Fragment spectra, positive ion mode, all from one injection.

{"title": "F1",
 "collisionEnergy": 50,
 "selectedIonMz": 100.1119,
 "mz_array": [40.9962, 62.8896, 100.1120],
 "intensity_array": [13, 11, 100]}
Ion formula C6H14N+; adduct and structure open. This scan alone may not settle the call. Retention time: 1119 s.

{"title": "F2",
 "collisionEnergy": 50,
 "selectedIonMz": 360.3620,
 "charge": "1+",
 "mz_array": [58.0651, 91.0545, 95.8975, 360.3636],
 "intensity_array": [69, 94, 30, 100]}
Likely Cetalkonium, CCCCCCCCCCCCCCCC[N+](C)(C)Cc1ccccc1 or a close isomer (C25H46N, [M]+). (p = 0.76). Retention time: 1119 s.
Peaks:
- 360.3636 = precursor
- 91.0545 = C7H7+
- 58.0651 = C3H8N+
Chance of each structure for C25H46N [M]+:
- 0.76 Cetalkonium, CCCCCCCCCCCCCCCC[N+](C)(C)Cc1ccccc1
- 0.05 benzyl-dimethyl-(2-methylpentadecyl)azanium, CCCCCCCCCCCCCC(C)C[N+](C)(C)Cc1ccccc1
- 0.05 benzyl-(2-ethyltetradecyl)-dimethylazanium, CCCCCCCCCCCCC(CC)C[N+](C)(C)Cc1ccccc1
- 0.14 not listed

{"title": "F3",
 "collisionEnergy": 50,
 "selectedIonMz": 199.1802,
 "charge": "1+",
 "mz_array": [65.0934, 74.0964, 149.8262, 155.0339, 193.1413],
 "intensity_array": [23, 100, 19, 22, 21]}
Best ion formula, uncertain: C11H23N2O+. (p = 0.71). Retention time: 1119 s.
Peaks:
- 74.0964 = C4H12N+

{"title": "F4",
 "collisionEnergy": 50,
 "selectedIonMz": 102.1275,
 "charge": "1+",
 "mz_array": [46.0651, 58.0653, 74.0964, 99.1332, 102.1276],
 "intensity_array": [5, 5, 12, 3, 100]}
[M+H]+ of C6H15N, probably Triethylamine, CCN(CC)CC. Likely class: Organonitrogen compounds. (p = 0.71). Retention time: 1117 s.
Peaks:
- 102.1276 = precursor
- 74.0964 = C4H12N+
- 58.0653 = C3H8N+
- 46.0651 = C2H8N+
Chance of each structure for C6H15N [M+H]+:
- 0.71 Triethylamine, CCN(CC)CC
- 0.29 not listed

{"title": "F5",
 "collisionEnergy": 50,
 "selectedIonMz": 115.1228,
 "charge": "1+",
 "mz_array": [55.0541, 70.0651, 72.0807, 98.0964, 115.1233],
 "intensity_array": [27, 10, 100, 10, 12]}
C6H15N2+; most likely C6H14N2 as [M+H]+. No structure assigned. (p = 0.74). Retention time: 1118 s.
Peaks:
- 115.1233 = precursor
- 98.0964 = C6H12N+
- 72.0807 = C4H10N+
- 70.0651 = C4H8N+
- 55.0541 = C4H7+
Chance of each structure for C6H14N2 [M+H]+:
- 0.05 2,4,5-trimethylimidazolidine, CC1NC(C)C(C)N1
- 0.04 2-methyl-1,3-diazepane, CC1NCCCCN1
- 0.04 N'-ethenylbutane-1,4-diamine, C=CNCCCCN
- 0.03 2-(aziridin-1-yl)-2-methylpropan-1-amine, CC(C)(CN)N1CC1
- 0.84 not listed

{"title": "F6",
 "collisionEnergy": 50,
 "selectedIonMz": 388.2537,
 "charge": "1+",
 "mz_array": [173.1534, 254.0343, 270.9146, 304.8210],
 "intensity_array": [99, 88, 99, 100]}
Best ion formula, uncertain: C16H38NO9+. This scan alone may not settle the call. Much of the strong signal is not assigned to this ion. Retention time: 1119 s.

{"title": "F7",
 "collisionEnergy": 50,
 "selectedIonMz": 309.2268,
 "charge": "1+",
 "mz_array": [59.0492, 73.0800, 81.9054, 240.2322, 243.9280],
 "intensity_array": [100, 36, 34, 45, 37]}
Ion formula C15H33O6+; adduct and structure open. This scan alone may not settle the call. Much of the strong signal is not assigned to this ion. Retention time: 1114 s.

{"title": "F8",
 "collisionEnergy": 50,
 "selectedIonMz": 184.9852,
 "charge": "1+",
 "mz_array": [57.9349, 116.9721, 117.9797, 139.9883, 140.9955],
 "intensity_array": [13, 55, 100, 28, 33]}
Reads as inorganic or metal-containing ion. (p = 0.65). Retention time: 1119 s.

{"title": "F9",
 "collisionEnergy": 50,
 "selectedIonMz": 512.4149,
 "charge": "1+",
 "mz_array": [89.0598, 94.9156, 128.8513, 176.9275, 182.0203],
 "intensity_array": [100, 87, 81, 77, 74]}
Best ion formula, uncertain: C26H58NO8+. This scan alone may not settle the call. Much of the strong signal is not assigned to this ion. Retention time: 1116 s.

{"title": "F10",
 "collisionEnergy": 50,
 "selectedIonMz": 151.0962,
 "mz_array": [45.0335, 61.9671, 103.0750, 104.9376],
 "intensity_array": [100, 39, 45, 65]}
C6H15O4+; most likely C6H14O4 as [M+H]+. No structure assigned. (p = 0.83). Retention time: 1115 s.
Peaks:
- 103.0750 = C5H11O2+
- 45.0335 = C2H5O+
Chance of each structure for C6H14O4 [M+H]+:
- 0.14 Triethylene glycol, OCCOCCOCCO
- 0.03 (4-hydroperoxy-3-methylbutoxy)methanol, CC(CCOCO)COO
- 0.83 not listed

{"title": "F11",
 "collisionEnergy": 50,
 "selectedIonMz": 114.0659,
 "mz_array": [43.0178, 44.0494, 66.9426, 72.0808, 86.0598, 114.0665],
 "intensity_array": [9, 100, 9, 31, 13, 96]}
[M+H]+ of C4H7N3O, probably Creatinine, CN1CC(=O)NC1=N. (p = 0.86). Retention time: 1117 s.
Peaks:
- 114.0665 = precursor
- 44.0494 = C2H6N+
- 43.0178 = C2H3O+
Chance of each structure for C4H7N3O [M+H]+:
- 0.86 Creatinine, CN1CC(=O)NC1=N
- 0.14 not listed

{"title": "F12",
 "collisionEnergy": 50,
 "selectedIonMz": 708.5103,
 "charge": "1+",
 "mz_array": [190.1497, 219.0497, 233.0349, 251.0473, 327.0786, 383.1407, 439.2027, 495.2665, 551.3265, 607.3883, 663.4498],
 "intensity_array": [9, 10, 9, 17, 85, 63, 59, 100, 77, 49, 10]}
Candidate ion formulas, none certain: C44H71NO4P+, score 0.39. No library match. Retention time: 1113 s.

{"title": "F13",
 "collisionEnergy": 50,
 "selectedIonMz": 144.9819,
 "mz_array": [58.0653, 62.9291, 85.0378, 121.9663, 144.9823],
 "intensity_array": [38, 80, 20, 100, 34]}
Reads as inorganic or metal-containing ion. (p = 0.65). Retention time: 1116 s.

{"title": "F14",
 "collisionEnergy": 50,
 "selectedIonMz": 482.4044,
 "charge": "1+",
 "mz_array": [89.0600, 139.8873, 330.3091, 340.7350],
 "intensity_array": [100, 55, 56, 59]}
Best ion formula, uncertain: C25H56NO7+. This scan alone may not settle the call. Much of the strong signal is not assigned to this ion. Retention time: 1114 s.

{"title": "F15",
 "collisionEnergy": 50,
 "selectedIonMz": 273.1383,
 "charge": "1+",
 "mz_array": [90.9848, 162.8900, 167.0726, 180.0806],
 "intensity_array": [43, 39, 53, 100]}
Best ion formula, uncertain: C19H17N2+. This scan alone may not settle the call. (p = 0.84). Retention time: 1114 s.
Peaks:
- 180.0806 = C13H10N+
- 167.0726 = C12H9N+•
Chance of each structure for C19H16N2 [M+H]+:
- 0.19 N,N'-diphenylbenzenecarboximidamide, c1ccc(N=C(Nc2ccccc2)c2ccccc2)cc1
- 0.03 N-(benzhydrylideneamino)aniline, c1ccc(NN=C(c2ccccc2)c2ccccc2)cc1
- 0.78 not listed

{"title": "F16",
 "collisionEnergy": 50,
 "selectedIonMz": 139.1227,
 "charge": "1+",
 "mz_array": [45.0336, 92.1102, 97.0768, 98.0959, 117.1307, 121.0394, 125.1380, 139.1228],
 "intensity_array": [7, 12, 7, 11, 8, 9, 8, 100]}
Best ion formula, uncertain: C8H15N2+. Retention time: 1115 s.

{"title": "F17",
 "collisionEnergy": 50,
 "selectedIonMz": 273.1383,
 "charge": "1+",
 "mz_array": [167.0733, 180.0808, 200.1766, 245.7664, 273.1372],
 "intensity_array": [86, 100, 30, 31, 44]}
Best ion formula, uncertain: C19H17N2+. (p = 0.52). Retention time: 1119 s.
Peaks:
- 273.1372 = precursor
- 180.0808 = C13H10N+
- 167.0733 = C12H9N+•
Chance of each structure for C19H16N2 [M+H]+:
- 0.28 N,N'-diphenylbenzenecarboximidamide, c1ccc(N=C(Nc2ccccc2)c2ccccc2)cc1
- 0.72 not listed

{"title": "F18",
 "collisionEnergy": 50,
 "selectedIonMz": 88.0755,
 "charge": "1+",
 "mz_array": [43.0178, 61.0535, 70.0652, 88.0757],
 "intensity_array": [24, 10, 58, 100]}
C4H10NO+; most likely C4H9NO as [M+H]+. No structure assigned. (p = 0.87). Retention time: 1116 s.
Peaks:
- 88.0757 = precursor
- 70.0652 = C4H8N+
- 43.0178 = C2H3O+
Chance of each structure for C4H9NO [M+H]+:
- 0.10 3-aminobut-3-en-2-ol, C=C(N)C(C)O
- 0.06 2-(1-Aziridinyl)ethanol, OCCN1CC1
- 0.04 (1-methylaziridin-2-yl)methanol, CN1CC1CO
- 0.80 not listed

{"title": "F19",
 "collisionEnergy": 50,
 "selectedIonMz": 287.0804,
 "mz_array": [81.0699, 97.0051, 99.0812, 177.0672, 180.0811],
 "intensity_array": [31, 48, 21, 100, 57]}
C9H21O6P2+; most likely C9H20O6P2 as [M+H]+. No structure assigned. (p = 0.70). Retention time: 1118 s.
Peaks:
- 177.0672 = C7H14O3P+
- 99.0812 = C6H11O+
- 97.0051 = CH6O3P+
- 81.0699 = C6H9+
Chance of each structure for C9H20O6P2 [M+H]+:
- 0.27 CCC1(COP(C)(=O)OC)COP(C)(=O)OC1
- 0.73 not listed

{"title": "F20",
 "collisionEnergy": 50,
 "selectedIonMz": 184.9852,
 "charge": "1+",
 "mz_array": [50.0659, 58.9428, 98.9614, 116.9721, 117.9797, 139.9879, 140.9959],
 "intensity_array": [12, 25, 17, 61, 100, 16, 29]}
Reads as inorganic or metal-containing ion. (p = 0.80). Retention time: 1115 s.

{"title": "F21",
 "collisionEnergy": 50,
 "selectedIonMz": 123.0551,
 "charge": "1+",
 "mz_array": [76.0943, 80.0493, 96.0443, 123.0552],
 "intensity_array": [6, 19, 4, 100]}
C6H7N2O+; most likely C6H6N2O as [M+H]+. No structure assigned. (p = 0.85). Retention time: 1119 s.
Peaks:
- 123.0552 = precursor
- 96.0443 = C5H6NO+
- 80.0493 = C5H6N+
Chance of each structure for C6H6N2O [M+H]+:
- 0.49 Nicotinamide, NC(=O)c1cccnc1
- 0.15 Isonicotinamide, NC(=O)c1ccncc1
- 0.03 CC1=NNC(=O)C12C=C2 (in silico)
- 0.33 not listed

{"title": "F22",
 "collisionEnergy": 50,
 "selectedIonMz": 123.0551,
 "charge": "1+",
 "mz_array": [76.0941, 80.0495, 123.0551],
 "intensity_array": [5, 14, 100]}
C6H7N2O+; most likely C6H6N2O as [M+H]+. No structure assigned. This scan alone may not settle the call. (p = 0.78). Retention time: 1115 s.
Peaks:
- 123.0551 = precursor
- 80.0495 = C5H6N+
Chance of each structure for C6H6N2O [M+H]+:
- 0.39 Nicotinamide, NC(=O)c1cccnc1
- 0.07 Isonicotinamide, NC(=O)c1ccncc1
- 0.04 4H-pyrrolo[1,2-e][1,2,5]oxadiazine, C1=NOc2cccn2C1
- 0.50 not listed

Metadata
Acquired on: Thermo Orbitrap Exploris 240
Sample: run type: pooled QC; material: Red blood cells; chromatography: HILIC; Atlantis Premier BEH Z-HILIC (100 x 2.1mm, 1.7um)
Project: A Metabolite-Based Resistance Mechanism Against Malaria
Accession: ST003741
